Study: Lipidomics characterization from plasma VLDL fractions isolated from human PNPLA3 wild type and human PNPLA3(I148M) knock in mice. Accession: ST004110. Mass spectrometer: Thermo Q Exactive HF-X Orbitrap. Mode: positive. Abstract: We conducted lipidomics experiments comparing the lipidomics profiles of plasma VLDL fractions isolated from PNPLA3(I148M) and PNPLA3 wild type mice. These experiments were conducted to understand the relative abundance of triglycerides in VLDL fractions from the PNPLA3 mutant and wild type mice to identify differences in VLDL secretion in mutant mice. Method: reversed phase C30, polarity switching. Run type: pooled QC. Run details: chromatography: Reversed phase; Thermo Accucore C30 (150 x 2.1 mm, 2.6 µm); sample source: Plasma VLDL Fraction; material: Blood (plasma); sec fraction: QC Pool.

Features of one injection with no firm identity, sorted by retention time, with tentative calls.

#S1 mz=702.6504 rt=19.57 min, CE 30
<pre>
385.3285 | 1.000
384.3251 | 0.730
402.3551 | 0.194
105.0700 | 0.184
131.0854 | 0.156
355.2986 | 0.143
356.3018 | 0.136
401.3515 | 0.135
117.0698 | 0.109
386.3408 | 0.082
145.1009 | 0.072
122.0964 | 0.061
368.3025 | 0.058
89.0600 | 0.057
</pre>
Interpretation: Small ions: 145.1009 C11H13+, 131.0854 C10H11+, 122.0964 C8H12N+, 117.0698 C9H9+, 105.0700 C8H9+, 89.0600 C4H9O2+. Formula: undetermined. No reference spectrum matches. The spectrum may be mixed.

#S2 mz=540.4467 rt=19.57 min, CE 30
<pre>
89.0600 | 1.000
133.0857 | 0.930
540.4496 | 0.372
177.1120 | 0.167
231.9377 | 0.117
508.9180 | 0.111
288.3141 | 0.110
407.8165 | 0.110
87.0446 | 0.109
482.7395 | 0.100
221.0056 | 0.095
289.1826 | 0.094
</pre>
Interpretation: Tentatively CCCCCCCCCCCCCCOCCOCCOCCOCCOCCOCCOCCO or a related isomer (C28H58O8, [M+NH4]+). Class: Organooxygen compounds. Estimated probability 0.51.
Possible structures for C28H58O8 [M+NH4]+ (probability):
CCCCCCCCCCCCCCOCCOCCOCCOCCOCCOCCOCCO: 34%
not listed: 66%
Peak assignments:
m/z 540.4496 C28H62NO8+ (precursor)
m/z 87.0446 C4H7O2+

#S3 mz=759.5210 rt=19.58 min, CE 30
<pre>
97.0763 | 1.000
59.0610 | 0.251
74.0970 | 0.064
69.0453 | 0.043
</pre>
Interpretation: Small ions: 97.0763 C5H9N2+, 74.0970 C4H12N+. Ranked ion formulas (unconfirmed): C36H75N2O14+, score 0.11. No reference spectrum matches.

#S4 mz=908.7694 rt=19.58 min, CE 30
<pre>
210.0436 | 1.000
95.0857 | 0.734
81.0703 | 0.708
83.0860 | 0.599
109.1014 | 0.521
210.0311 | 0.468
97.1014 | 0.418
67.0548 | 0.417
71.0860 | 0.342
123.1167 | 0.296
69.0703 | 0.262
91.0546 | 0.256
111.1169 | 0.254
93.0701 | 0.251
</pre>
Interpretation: The ion is C58H102NO6+. Class: Glycerolipids. Estimated probability 1.00.
Peak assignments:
m/z 123.1167 C9H15+
m/z 111.1169 C8H15+
m/z 109.1014 C8H13+
m/z 97.1014 C7H13+
m/z 95.0857 C7H11+
m/z 93.0701 C7H9+
m/z 91.0546 C7H7+
m/z 83.0860 C6H11+
m/z 81.0703 C6H9+
m/z 71.0860 C5H11+
m/z 69.0703 C5H9+
m/z 67.0548 C5H7+

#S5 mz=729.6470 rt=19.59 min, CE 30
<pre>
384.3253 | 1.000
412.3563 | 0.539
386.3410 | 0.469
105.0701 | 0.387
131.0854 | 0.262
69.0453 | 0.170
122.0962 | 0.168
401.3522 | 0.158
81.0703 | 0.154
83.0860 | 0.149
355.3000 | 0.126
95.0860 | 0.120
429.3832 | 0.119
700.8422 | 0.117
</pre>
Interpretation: Small ions: 131.0854 C10H11+, 122.0962 C8H12N+, 105.0701 C8H9+, 95.0860 C7H11+, 83.0860 C6H11+, 81.0703 C6H9+, 69.0453 C3H5N2+. Formula: undetermined. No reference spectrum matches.

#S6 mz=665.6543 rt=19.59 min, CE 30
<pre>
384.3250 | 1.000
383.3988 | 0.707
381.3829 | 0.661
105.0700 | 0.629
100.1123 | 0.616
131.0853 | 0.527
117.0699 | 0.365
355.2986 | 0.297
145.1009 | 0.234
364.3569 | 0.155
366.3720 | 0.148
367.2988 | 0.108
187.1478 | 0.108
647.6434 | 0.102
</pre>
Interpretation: Likely formula C42H84N2O3 ([M+H]+, ion C42H85N2O3+). Estimated probability 0.78.
Possible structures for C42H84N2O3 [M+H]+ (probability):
CCCCCCCCCCCCCCCCCC(=O)NCCCCCCNC(=O)CCCCCCCCCCC(O)CCCCCC (in silico): 11%
not listed: 89%
Peak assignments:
m/z 383.3988 C24H51N2O+
m/z 364.3569 C24H46NO+
m/z 187.1478 C14H19+
m/z 145.1009 C11H13+
m/z 131.0853 C10H11+
m/z 117.0699 C9H9+
m/z 105.0700 C8H9+
m/z 100.1123 C6H14N+

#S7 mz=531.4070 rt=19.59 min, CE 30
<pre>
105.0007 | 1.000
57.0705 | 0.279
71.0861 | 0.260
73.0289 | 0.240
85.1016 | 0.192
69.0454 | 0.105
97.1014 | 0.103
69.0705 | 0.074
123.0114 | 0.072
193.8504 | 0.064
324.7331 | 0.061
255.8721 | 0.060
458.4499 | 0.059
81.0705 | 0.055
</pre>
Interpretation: [M+H]+ of C30H58O5S; probably CCCCCCCCCCCCOC(=O)CCSCCC(=O)OCCCCCCC(O)CCCCC or a near isomer. Estimated probability 0.83.
Possible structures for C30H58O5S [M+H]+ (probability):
Didodecyl 3,3'-sulphinylbispropionate, CCCCCCCCCCCCOC(=O)CC[S+]([O-])CCC(=O)OCCCCCCCCCCCC: 30%
CCCCCCCCCCCCOC(=O)CCSCCC(=O)OCCCCCCC(O)CCCCC: 5%
CCCCCCCCCCCCOC(=O)CCSCC(O)C(=O)OCCCCCCCCCCCC: 4%
CC(C)CCCCCCCCCOC(=O)CC[S+]([O-])CCC(=O)OCCCCCCCCCC(C)C (in silico): 3%
CCCCCCCCCCCCOC(=O)CCSCCC(=O)OCCCCCCCCCCCCO (in silico): 3%
not listed: 55%
Peak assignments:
m/z 123.0114 C3H7O3S+
m/z 105.0007 C3H5O2S+
m/z 97.1014 C7H13+
m/z 85.1016 C6H13+
m/z 81.0705 C6H9+
m/z 73.0289 C3H5O2+
m/z 71.0861 C5H11+
m/z 69.0705 C5H9+
m/z 57.0705 C4H9+

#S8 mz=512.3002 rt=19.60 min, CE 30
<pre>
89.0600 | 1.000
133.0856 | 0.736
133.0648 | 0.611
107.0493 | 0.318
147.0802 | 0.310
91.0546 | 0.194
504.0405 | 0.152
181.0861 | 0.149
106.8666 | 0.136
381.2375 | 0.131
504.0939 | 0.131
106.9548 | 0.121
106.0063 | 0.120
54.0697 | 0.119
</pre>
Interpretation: Ranked ion formulas (unconfirmed): C30H42NO6+, score 0.80. If C30H42NO6+: peaks explained: 181.0861 C10H13O3+, 147.0802 C10H11O+, 133.0648 C9H9O+, 107.0493 C7H7O+, 91.0546 C7H7+. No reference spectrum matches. The spectrum may be mixed.

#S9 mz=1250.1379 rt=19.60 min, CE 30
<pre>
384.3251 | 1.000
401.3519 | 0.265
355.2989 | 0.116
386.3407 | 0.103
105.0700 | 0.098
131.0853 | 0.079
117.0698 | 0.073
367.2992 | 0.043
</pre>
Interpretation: Small ions: 131.0853 C10H11+, 117.0698 C9H9+, 105.0700 C8H9+. Formula: undetermined. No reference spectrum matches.

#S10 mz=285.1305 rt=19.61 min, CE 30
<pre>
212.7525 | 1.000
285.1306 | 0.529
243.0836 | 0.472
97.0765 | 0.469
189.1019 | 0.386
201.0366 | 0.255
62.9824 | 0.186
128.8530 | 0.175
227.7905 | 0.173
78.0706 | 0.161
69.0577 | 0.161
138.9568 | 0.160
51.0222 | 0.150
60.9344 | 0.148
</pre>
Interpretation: Losses from the precursor: C3H6 to 243.0836. Formula: undetermined. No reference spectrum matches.

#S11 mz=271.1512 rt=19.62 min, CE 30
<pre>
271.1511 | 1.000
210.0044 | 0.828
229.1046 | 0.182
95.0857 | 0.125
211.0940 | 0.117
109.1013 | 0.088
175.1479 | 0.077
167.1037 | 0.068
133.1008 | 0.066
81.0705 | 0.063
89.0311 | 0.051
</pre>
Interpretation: Losses from the precursor: C3H6 to 229.1046. Small ions: 133.1008 C10H13+, 109.1013 C8H13+, 95.0857 C7H11+. Formula: undetermined. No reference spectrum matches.

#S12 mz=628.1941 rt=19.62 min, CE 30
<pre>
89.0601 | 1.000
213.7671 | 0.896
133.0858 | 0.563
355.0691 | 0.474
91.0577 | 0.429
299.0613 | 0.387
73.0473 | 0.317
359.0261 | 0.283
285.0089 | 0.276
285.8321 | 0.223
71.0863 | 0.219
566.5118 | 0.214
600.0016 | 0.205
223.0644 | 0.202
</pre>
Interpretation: Small ions: 133.0858 C6H13O3+, 89.0601 C4H9O2+. Often a marker: 133.0858 (polyethylene glycol unit), 89.0601 (polyethylene glycol unit); isomers are possible. Formula: undetermined. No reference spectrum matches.

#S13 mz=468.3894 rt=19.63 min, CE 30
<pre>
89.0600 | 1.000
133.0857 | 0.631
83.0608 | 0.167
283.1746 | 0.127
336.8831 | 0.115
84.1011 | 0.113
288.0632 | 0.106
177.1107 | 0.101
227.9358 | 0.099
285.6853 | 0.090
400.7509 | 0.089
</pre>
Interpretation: Likely formula C24H50O7 ([M+NH4]+, ion C24H54NO7+). This scan alone may not settle the call. Estimated probability 0.72.
Possible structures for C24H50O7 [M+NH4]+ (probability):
Hexaethylene glycol monododecyl ether, CCCCCCCCCCCCOCCOCCOCCOCCOCCOCCO: 37%
not listed: 63%
Peak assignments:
m/z 283.1746 C12H27O7+

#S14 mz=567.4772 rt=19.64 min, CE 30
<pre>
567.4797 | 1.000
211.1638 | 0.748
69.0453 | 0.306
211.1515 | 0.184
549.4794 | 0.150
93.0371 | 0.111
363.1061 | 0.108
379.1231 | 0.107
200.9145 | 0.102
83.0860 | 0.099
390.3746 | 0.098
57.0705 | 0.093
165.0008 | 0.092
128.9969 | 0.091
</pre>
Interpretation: Small ions: 83.0860 C6H11+, 69.0453 C3H5N2+. Formula: undetermined. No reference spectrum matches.

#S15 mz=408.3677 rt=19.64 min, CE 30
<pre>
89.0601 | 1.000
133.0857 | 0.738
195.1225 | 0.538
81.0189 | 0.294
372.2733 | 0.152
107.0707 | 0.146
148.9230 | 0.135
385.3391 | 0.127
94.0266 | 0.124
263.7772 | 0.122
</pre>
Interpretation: Tentatively 2-[2-[2-(2-tetradecoxyethoxy)ethoxy]ethoxy]ethanol, CCCCCCCCCCCCCCOCCOCCOCCOCCO or a related isomer (C22H46O5, [M+NH4]+). Estimated probability 0.51.
Possible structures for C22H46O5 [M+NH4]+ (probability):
2-[2-[2-(2-tetradecoxyethoxy)ethoxy]ethoxy]ethanol, CCCCCCCCCCCCCCOCCOCCOCCOCCO: 36%
not listed: 64%
Peak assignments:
m/z 195.1225 C8H19O5+
m/z 107.0707 C4H11O3+
m/z 81.0189 CH5O4+
